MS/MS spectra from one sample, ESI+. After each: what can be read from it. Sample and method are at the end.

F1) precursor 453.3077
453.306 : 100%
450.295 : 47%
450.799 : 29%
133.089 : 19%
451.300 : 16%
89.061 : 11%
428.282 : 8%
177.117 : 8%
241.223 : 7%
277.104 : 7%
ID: Low-mass fragments fit 89.061 C4H9O2+. Commonly read as 89.061 (polyethylene glycol unit), though other structures fit. RT = 7.2 min

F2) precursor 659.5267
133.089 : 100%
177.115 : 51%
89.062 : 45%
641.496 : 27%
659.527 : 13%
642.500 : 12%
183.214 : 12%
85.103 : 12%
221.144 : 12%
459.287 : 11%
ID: Tentative composition C39H72NaO6+. The call may need more than this one scan. Some main peaks are unassigned, so the spectrum may be mixed. RT = 7.3 min

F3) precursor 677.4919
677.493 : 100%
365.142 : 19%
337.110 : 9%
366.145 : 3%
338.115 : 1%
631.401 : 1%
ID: Ranked ion formulas (unconfirmed): C40H70O6P+ 0.12. RT = 7.8 min

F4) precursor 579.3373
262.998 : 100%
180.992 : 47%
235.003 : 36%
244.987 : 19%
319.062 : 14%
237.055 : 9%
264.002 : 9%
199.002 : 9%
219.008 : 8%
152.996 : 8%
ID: Tentative composition C28H52O10P+. This scan alone may not settle the call. RT = 8.2 min

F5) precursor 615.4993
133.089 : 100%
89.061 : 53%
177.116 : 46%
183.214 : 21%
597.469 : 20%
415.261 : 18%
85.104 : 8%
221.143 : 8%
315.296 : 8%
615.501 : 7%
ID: Tentative composition C37H68NaO5+. The call may need more than this one scan. Some main peaks are unassigned, so the spectrum may be mixed. RT = 7.6 min

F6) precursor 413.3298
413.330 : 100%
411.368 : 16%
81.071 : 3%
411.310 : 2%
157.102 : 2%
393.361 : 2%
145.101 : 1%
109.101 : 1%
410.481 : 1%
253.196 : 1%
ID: Low-mass fragments fit 157.102 C12H13+, 81.071 C6H9+. RT = 8.0 min

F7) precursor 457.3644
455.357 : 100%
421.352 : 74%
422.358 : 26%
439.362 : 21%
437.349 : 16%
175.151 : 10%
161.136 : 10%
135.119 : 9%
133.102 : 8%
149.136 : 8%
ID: Low-mass fragments fit 133.102 C10H13+. RT = 8.1 min

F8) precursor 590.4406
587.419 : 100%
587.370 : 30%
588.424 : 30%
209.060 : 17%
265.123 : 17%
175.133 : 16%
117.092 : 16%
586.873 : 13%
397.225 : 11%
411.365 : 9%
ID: Low-mass fragments fit 117.092 C6H13O2+. RT = 8.4 min

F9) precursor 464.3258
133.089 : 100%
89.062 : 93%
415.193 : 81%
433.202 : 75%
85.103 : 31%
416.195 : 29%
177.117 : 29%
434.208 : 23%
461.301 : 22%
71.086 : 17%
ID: Low-mass fragments fit 85.103 C6H13+, 71.086 C5H11+. RT = 7.2 min

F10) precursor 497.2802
497.281 : 100% [C28H43NaO4P+ precursor]
441.216 : 45% [C24H35NaO4P+]
385.153 : 15% [C20H27NaO4P+]
365.200 : 11%
442.218 : 11%
495.264 : 10%
89.062 : 5%
269.142 : 4%
386.155 : 4%
393.196 : 3%
ID: [M+Na]+ of C28H43O4P; best candidate, uncertain: bis(2,4-ditert-butylphenyl) hydrogen phosphate, CC(C)(C)c1ccc(OP(=O)(O)Oc2ccc(C(C)(C)C)cc2C(C)(C)C)c(C(C)(C)C)c1. Class: Organic phosphoric acids and derivatives. Another ion of the same compound would help confirm this. Confidence 0.53. RT = 8.1 min

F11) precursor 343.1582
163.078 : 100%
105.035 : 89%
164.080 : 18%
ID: Tentative composition C20H23O5+. This scan alone may not settle the call. Some main peaks are unassigned, so the spectrum may be mixed. RT = 8.2 min

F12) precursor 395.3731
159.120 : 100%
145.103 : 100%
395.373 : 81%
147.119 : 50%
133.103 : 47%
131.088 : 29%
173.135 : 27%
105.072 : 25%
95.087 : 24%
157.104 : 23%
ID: Low-mass fragments fit 133.103 C10H13+, 95.087 C7H11+. RT = 7.8 min

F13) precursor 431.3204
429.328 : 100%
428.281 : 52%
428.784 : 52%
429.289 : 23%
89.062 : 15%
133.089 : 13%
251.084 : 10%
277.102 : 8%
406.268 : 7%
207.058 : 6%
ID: Tentative composition C27H43O4+. The call may need more than this one scan. Some main peaks are unassigned, so the spectrum may be mixed. RT = 7.4 min

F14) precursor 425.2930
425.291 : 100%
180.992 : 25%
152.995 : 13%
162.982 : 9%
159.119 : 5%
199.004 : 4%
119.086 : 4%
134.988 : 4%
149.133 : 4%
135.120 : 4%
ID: Low-mass fragments fit 159.119 C12H15+, 149.133 C11H17+, 119.086 C9H11+. RT = 8.2 min

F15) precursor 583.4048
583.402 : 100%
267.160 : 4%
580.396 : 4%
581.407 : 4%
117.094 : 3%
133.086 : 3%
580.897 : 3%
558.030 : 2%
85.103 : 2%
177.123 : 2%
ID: Low-mass fragments fit 85.103 C6H13+. RT = 8.1 min

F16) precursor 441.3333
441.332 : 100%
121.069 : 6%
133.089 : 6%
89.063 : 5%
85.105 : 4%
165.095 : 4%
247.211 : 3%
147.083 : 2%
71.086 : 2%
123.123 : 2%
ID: Tentative composition C24H45N2O5+. This scan alone may not settle the call. RT = 7.2 min

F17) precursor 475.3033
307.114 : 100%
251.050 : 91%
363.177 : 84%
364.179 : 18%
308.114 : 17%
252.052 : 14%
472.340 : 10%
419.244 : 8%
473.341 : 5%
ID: Tentative composition C28H44O4P+. This scan alone may not settle the call. Some main peaks are unassigned, so the spectrum may be mixed. RT = 8.1 min

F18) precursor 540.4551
133.088 : 100%
89.061 : 61%
177.114 : 45%
327.206 : 27% [C15H27N4O4+]
197.229 : 20%
117.093 : 15% [C6H13O2+]
85.103 : 14% [C6H13+]
523.433 : 14%
283.179 : 13%
285.282 : 10% [C18H37O2+]
ID: Tentative composition C29H58N5O4+. The call may need more than this one scan. Confidence 0.57. RT = 7.9 min

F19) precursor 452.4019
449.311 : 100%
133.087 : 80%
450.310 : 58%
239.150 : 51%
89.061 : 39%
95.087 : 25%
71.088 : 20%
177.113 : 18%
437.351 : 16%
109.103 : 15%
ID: Low-mass fragments fit 95.087 C7H11+, 89.061 C4H9O2+. Commonly read as 89.061 (polyethylene glycol unit), though other structures fit. RT = 8.0 min

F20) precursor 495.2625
441.217 : 100% [C22H33O9+]
385.151 : 35% [C18H25O9+]
495.263 : 30% [C26H39O9+ precursor]
363.175 : 21%
442.220 : 17%
493.339 : 16%
439.201 : 14% [C22H31O9+]
251.040 : 10% [C8H11O9+]
307.115 : 8%
365.196 : 8% [C20H29O6+]
ID: Tentative composition C26H39O9+. The call may need more than this one scan. Confidence 0.59. RT = 8.1 min

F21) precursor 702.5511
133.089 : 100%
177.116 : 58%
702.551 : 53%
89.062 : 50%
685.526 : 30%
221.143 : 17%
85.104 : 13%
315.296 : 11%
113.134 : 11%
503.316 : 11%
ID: Neutral losses: NH3 to 685.526. RT = 7.3 min

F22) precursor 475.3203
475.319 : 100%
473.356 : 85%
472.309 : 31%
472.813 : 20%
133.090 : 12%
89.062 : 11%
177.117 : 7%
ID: Tentative composition C27H43N2O5+. The call may need more than this one scan. Some main peaks are unassigned, so the spectrum may be mixed. RT = 7.2 min

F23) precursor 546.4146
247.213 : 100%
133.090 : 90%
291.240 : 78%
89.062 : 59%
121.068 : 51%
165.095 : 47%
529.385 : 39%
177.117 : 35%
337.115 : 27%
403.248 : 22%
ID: Neutral losses: NH3 to 529.385. RT = 7.2 min

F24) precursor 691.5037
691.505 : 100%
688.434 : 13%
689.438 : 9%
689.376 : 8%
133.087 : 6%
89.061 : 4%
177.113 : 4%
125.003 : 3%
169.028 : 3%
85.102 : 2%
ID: Low-mass fragments fit 89.061 C4H9O2+, 85.102 C6H13+. Commonly read as 89.061 (polyethylene glycol unit), though other structures fit. RT = 8.4 min

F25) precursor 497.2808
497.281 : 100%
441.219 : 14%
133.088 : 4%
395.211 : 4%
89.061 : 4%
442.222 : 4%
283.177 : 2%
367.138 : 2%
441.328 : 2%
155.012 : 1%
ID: Neutral losses: C4H8 to 441.219. Low-mass fragments fit 89.061 C4H9O2+. Commonly read as 89.061 (polyethylene glycol unit), though other structures fit. RT = 7.7 min

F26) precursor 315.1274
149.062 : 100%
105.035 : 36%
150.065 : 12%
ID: Tentative composition C18H19O5+. Some main peaks are unassigned, so the spectrum may be mixed. RT = 8.0 min

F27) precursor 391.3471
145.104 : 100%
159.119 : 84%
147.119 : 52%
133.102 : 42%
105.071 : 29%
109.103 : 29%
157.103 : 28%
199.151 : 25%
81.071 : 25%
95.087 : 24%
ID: Low-mass fragments fit 147.119 C11H15+, 133.102 C10H13+, 105.071 C8H9+, 95.087 C7H11+, 81.071 C6H9+. RT = 7.9 min

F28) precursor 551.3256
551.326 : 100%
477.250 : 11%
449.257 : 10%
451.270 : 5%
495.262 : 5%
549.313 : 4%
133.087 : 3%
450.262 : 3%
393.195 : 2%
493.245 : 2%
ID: Neutral losses: C4H8 to 495.262. Low-mass fragments fit 133.087 C6H13O3+. Commonly read as 133.087 (polyethylene glycol unit), though other structures fit. RT = 8.4 min

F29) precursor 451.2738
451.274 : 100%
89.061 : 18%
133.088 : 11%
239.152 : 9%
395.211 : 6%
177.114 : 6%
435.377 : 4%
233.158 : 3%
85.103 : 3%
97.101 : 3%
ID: Neutral losses: C4H8 to 395.211. Low-mass fragments fit 97.101 C7H13+, 89.061 C4H9O2+. Commonly read as 89.061 (polyethylene glycol unit), though other structures fit. RT = 7.9 min

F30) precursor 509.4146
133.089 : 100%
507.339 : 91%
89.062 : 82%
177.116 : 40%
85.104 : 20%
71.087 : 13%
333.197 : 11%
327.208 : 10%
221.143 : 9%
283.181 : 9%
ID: Not annotated. RT = 7.3 min

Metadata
Organism: Homo sapiens
Mass spectrometer: maXis
Study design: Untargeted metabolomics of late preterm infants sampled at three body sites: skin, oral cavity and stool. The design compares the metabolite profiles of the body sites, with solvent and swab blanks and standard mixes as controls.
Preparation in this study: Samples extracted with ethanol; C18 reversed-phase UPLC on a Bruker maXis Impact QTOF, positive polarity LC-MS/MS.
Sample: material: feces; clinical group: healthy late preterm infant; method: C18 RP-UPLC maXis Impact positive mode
